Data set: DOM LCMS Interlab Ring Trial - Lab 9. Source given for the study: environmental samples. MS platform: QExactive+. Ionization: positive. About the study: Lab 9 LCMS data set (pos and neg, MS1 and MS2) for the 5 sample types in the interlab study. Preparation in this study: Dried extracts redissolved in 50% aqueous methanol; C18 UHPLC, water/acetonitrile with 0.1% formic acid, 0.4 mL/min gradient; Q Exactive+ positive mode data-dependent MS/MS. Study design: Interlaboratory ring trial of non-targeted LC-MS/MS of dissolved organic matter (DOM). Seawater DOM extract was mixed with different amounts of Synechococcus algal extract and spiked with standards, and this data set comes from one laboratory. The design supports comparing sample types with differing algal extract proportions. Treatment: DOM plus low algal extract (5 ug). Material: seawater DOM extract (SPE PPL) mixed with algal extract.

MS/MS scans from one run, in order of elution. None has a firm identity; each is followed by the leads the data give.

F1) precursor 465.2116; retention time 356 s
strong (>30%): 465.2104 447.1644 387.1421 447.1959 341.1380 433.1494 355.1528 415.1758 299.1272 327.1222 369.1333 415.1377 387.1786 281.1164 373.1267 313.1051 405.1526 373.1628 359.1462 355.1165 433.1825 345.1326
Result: Ion formula probably C24H33O9+. This spectrum alone may not be enough to confirm it.

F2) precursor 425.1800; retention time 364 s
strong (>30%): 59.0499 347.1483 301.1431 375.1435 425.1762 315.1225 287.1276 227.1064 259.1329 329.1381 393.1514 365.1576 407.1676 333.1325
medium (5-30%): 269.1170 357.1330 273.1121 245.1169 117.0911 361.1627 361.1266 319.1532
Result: C21H29O9+; most likely C21H28O9 as [M+H]+. No structure assigned.
Peak assignments: m/z 357.1330 C20H21O6+; m/z 315.1225 C18H19O5+; m/z 301.1431 C18H21O4+; m/z 287.1276 C17H19O4+; m/z 273.1121 C16H17O4+; m/z 259.1329 C16H19O3+; m/z 245.1169 C15H17O3+; m/z 227.1064 C15H15O2+; m/z 117.0911 C6H13O2+; m/z 59.0499 C3H7O+

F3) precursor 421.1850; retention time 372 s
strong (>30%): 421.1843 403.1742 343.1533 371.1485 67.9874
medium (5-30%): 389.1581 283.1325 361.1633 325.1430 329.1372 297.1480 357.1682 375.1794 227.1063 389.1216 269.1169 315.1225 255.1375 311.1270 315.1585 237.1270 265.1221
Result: Composition C22H29O8+; not identified further.
